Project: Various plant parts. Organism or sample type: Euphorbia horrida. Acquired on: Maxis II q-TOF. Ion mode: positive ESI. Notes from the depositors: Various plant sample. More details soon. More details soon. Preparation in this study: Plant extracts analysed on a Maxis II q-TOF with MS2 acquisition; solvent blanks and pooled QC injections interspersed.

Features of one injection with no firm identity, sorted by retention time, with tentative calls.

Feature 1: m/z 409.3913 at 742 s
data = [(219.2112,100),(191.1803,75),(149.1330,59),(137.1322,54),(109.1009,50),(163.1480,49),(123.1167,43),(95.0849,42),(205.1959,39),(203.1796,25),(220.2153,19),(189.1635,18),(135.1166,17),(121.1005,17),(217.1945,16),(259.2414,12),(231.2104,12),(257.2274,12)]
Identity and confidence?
No confident formula. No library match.

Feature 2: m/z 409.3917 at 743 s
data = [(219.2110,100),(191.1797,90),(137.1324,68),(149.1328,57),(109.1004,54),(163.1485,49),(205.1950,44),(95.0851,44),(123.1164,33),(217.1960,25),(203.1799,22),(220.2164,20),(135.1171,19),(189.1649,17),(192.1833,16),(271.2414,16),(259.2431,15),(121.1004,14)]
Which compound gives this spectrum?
Small ions: 163.1485 C12H19+, 135.1171 C10H15+. No confident formula. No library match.

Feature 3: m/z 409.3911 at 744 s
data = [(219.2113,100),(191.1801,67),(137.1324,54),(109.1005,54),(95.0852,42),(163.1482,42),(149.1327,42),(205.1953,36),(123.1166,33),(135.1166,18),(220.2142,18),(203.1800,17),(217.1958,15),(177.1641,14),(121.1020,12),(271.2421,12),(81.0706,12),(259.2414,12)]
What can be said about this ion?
Small ions: 121.1020 C9H13+, 81.0706 C6H9+. No confident formula. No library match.

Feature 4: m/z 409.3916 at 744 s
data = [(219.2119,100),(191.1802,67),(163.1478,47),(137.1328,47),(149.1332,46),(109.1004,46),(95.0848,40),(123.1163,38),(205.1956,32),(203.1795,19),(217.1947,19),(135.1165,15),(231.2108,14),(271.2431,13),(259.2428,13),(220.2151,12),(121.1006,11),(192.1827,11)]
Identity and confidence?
Small ions: 137.1328 C10H17+. No confident formula. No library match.

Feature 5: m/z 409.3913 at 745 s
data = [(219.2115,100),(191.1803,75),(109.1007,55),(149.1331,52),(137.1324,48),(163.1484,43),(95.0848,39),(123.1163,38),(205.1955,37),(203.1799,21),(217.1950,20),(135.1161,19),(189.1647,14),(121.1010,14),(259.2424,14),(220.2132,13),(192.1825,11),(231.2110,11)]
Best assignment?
Small ions: 163.1484 C12H19+. No confident formula. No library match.

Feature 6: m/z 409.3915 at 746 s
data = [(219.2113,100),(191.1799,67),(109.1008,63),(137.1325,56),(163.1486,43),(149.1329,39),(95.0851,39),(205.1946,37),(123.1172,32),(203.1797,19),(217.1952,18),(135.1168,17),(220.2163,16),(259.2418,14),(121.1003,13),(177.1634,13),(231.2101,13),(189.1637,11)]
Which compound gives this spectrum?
Small ions: 163.1486 C12H19+, 123.1172 C9H15+. No confident formula. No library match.

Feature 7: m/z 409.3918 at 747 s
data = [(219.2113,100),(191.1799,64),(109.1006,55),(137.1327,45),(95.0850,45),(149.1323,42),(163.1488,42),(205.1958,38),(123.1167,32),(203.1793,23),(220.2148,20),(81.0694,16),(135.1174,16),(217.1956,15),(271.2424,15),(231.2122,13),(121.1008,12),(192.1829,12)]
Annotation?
Small ions: 163.1488 C12H19+, 137.1327 C10H17+, 135.1174 C10H15+. No confident formula. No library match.

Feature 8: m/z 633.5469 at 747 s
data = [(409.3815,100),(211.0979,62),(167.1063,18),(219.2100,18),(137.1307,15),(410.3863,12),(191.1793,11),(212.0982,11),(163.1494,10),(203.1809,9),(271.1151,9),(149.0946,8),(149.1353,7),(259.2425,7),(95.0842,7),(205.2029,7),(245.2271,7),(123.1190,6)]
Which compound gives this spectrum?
Small ions: 163.1494 C12H19+. No confident formula. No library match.

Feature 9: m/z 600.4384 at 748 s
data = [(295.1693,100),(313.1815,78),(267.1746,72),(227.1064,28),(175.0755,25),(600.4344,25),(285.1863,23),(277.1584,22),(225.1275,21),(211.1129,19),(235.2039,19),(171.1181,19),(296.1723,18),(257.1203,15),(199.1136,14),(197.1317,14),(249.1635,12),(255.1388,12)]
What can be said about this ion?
Ranked ion formulas (unconfirmed): C33H63NO6P+ (100% of fragment height). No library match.

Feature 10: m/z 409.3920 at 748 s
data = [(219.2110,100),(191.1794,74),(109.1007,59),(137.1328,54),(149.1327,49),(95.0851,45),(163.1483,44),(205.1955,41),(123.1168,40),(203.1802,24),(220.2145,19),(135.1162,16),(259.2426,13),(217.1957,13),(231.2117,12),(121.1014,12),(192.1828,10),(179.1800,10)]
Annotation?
Small ions: 137.1328 C10H17+. No confident formula. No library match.

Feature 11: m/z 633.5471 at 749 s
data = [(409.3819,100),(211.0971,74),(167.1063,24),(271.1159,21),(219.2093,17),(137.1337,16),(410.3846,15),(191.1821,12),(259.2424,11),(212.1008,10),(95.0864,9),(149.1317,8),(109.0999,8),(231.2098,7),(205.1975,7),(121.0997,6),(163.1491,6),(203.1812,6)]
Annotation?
Small ions: 163.1491 C12H19+, 137.1337 C10H17+, 95.0864 C7H11+. No confident formula. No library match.

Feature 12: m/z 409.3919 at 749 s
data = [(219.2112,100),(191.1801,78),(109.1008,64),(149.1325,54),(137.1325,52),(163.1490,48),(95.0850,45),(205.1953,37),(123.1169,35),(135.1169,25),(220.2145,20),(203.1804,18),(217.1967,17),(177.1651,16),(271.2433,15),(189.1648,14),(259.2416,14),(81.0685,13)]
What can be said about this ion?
Small ions: 163.1490 C12H19+. No confident formula. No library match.

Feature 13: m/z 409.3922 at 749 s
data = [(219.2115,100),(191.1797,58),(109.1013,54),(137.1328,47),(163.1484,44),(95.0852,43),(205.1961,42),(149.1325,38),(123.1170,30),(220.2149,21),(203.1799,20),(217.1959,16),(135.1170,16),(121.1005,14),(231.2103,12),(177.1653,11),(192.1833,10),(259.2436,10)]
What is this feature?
Small ions: 163.1484 C12H19+, 137.1328 C10H17+. No confident formula. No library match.

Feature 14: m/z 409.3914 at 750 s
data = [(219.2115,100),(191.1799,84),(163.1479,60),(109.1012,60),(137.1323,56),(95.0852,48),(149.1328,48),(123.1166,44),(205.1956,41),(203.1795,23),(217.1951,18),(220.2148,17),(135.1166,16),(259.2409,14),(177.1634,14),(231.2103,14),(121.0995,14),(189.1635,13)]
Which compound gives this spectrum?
No confident formula. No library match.

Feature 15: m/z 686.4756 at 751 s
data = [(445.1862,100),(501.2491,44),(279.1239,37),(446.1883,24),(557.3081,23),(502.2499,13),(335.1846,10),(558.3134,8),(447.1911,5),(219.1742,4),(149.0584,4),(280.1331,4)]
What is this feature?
Ranked ion formulas (unconfirmed): C37H69NO8P+ (96% of fragment height). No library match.
